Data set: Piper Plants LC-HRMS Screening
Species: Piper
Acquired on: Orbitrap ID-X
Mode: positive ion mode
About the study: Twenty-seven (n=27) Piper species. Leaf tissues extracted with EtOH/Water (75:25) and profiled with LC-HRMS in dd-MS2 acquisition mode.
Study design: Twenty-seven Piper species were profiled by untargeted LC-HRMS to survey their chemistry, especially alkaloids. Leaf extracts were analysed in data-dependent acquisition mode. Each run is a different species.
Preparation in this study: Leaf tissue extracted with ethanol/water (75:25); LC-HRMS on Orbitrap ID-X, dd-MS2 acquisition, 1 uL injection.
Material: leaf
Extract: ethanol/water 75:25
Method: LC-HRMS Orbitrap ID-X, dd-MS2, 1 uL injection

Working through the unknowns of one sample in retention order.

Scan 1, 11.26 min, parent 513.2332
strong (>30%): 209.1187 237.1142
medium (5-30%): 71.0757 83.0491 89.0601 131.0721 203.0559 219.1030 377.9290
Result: Fragments with one fitting formula: 89.0601 C4H9O2+, 83.0491 C5H7O+.

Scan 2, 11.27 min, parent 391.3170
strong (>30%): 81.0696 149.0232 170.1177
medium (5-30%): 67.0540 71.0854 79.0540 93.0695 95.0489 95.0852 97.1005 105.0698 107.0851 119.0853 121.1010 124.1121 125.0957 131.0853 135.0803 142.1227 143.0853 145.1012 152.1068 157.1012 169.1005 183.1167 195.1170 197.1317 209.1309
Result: Fragments with one fitting formula: 170.1177 C9H16NO2+, 169.1005 C13H13+, 157.1012 C12H13+, 152.1068 C9H14NO+, 145.1012 C11H13+, 143.0853 C11H11+, 142.1227 C8H16NO+, 135.0803 C9H11O+, 131.0853 C10H11+, 125.0957 C8H13O+, 124.1121 C8H14N+, 121.1010 C9H13+, 119.0853 C9H11+, 107.0851 C8H11+, 105.0698 C8H9+, 97.1005 C7H13+, 95.0852 C7H11+, 95.0489 C6H7O+, 93.0695 C7H9+, 81.0696 C6H9+, 79.0540 C6H7+, 71.0854 C5H11+, 67.0540 C5H7+.

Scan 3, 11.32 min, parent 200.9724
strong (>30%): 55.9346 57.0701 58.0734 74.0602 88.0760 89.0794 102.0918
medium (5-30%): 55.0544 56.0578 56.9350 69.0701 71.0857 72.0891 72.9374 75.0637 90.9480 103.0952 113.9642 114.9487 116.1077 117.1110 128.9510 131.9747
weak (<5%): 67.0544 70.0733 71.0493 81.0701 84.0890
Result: Likely iron adduct ion: FeC5H7NO4+. This scan alone may not settle the call. Estimated probability 0.94.

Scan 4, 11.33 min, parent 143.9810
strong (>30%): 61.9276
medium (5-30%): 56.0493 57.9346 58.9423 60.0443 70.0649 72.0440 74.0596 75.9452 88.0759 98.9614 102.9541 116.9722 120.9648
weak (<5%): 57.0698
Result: Reads as inorganic or metal-containing ion. Estimated probability 0.80.

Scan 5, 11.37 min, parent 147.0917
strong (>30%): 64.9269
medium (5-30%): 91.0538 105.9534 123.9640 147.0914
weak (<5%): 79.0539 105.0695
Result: The ion is C9H11N2+. This scan alone may not settle the call. Some main peaks are unassigned, so the spectrum may be mixed.

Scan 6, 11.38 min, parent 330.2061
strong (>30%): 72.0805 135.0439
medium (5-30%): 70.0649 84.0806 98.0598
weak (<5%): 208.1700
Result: Tentatively Piperamide-C9:1, O=C(CCCCCCC=Cc1ccc2c(c1)OCO2)N1CCCC1 (C20H27NO3, [M+H]+). Estimated probability 0.66.
Peak assignments: 70.0649 C4H8N+; 72.0805 C4H10N+; 84.0806 C5H10N+; 98.0598 C5H8NO+; 135.0439 C8H7O2+ (loss of C12H21NO)
Candidates for C20H27NO3 [M+H]+, with the chance of each: 0.66 Piperamide-C9:1, O=C(CCCCCCC=Cc1ccc2c(c1)OCO2)N1CCCC1; 0.34 other

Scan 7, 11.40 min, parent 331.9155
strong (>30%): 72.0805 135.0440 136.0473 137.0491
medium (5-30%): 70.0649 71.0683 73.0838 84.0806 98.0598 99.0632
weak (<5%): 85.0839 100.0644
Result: Fragments with one fitting formula: 98.0598 C5H8NO+, 84.0806 C5H10N+, 72.0805 C4H10N+, 70.0649 C4H8N+. Possible markers: 70.0649 (proline immonium).

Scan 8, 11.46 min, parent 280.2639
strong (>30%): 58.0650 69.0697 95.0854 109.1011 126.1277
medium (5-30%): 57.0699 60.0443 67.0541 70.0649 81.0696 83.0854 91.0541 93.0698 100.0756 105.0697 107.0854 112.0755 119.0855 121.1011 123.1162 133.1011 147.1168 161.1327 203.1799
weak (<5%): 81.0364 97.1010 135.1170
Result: Ion formula probably C18H34NO+. Estimated probability 0.70.
Peak assignments: 57.0699 C4H9+; 58.0650 C3H8N+; 60.0443 C2H6NO+; 67.0541 C5H7+; 69.0697 C5H9+; 70.0649 C4H8N+; 81.0696 C6H9+ (loss of C12H25NO); 83.0854 C6H11+ (loss of C12H23NO); 91.0541 C7H7+ (loss of C11H27NO); 93.0698 C7H9+ (loss of C11H25NO); 95.0854 C7H11+ (loss of C11H23NO); 100.0756 C5H10NO+ (loss of C13H24); 105.0697 C8H9+ (loss of C10H25NO); 107.0854 C8H11+ (loss of C10H23NO); 109.1011 C8H13+ (loss of C10H21NO); 112.0755 C6H10NO+ (loss of C12H24); 119.0855 C9H11+ (loss of C9H23NO); 121.1011 C9H13+ (loss of C9H21NO); 123.1162 C9H15+ (loss of C9H19NO); 126.1277 C8H16N+ (loss of C10H18O); 133.1011 C10H13+ (loss of C8H21NO); 135.1170 C10H15+ (loss of C8H19NO); 147.1168 C11H15+ (loss of C7H19NO); 203.1799 C15H23+ (loss of C3H11NO)

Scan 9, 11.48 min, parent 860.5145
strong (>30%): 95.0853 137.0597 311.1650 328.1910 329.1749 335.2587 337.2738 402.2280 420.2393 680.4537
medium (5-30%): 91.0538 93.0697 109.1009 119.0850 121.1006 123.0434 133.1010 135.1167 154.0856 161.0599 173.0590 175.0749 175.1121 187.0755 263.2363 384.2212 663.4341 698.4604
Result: Precursor loses C6H10O5 to 698.4604. Fragments with one fitting formula: 154.0856 C8H12NO2+, 137.0597 C8H9O2+, 135.1167 C10H15+, 133.1010 C10H13+, 121.1006 C9H13+, 119.0850 C9H11+, 109.1009 C8H13+, 95.0853 C7H11+, 93.0697 C7H9+, 91.0538 C7H7+.

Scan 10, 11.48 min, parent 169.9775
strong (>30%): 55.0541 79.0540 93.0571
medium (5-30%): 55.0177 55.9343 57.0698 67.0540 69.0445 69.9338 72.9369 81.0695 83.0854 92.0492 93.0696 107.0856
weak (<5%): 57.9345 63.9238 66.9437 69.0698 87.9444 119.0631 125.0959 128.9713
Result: Unassigned.

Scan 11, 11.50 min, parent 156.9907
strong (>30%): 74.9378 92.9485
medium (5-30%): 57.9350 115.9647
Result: Reads as inorganic or metal-containing ion. Estimated probability 0.80.

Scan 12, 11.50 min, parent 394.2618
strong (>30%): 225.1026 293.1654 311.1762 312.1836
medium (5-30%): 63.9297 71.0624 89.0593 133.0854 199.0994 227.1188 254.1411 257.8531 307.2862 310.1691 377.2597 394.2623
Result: Fragments with one fitting formula: 133.0854 C6H13O3+, 89.0593 C4H9O2+. Possible markers: 89.0593 (polyethylene glycol unit). Tentative formulas, best first: C19H40NO5S+ 0.41; C21H37N3O2P+ 0.10.

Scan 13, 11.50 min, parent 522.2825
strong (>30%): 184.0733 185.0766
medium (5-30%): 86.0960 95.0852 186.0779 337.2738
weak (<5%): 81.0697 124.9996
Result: Likely the lipid LPS 18:2 (C24H44NO9P, [M+H]+). This scan alone may not settle the call. Estimated probability 0.78.
Peak assignments: 81.0697 C6H9+; 86.0960 C5H12N+; 95.0852 C7H11+; 124.9996 C2H6O4P+; 184.0733 C5H15NO4P+; 337.2738 C21H37O3+ (loss of C3H8NO6P)

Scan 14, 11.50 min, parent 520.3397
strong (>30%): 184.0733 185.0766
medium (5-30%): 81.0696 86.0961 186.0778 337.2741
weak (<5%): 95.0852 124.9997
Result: Likely the lipid LPC 18:2 (C26H50NO7P, [M+H]+). Estimated probability 0.80.
Peak assignments: 81.0696 C6H9+; 86.0961 C5H12N+; 95.0852 C7H11+; 124.9997 C2H6O4P+; 184.0733 C5H15NO4P+; 337.2741 C21H37O3+ (loss of C5H14NO4P)

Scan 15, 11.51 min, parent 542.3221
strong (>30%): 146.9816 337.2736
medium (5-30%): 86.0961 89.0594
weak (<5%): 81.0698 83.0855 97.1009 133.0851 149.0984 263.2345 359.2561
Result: Likely the lipid LPC 18:2 (C26H50NO7P, [M+Na]+). Another ion of the same compound would help confirm this. Estimated probability 0.78.
Peak assignments: 81.0698 C6H9+; 83.0855 C6H11+; 86.0961 C5H12N+; 146.9816 C2H5NaO4P+; 337.2736 C21H37O3+

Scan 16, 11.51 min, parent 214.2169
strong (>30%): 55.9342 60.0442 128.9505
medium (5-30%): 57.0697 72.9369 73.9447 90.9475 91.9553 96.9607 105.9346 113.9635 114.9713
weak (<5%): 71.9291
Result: Reads as inorganic or metal-containing ion. Estimated probability 0.80.

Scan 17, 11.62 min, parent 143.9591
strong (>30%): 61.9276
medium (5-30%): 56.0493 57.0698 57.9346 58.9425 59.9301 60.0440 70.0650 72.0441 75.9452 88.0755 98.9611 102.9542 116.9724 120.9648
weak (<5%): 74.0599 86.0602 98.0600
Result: Reads as inorganic or metal-containing ion. Estimated probability 0.80.

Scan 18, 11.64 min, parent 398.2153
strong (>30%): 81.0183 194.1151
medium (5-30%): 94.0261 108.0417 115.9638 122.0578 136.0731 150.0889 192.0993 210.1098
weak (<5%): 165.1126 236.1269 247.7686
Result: Tentative formulas, best first: C18H33NNaO7+ 0.51. The first would be C18H33NO7 as [M+Na]+. Assuming C18H33NNaO7+: fragments: 210.1098 C9H17NNaO3+, 194.1151 C9H17NNaO2+, 192.0993 C9H15NNaO2+, 165.1126 C7H17O4+, 150.0889 C7H13NNaO+, 136.0731 C6H11NNaO+, 122.0578 C5H9NNaO+, 108.0417 C4H7NNaO+, 94.0261 C3H5NNaO+, 81.0183 CH5O4+.

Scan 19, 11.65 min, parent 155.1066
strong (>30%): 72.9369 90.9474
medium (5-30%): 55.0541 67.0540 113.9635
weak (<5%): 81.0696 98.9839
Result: C9H15O2+; most likely C9H14O2 as [M+H]+. No structure assigned. Some main peaks are unassigned, so the spectrum may be mixed.
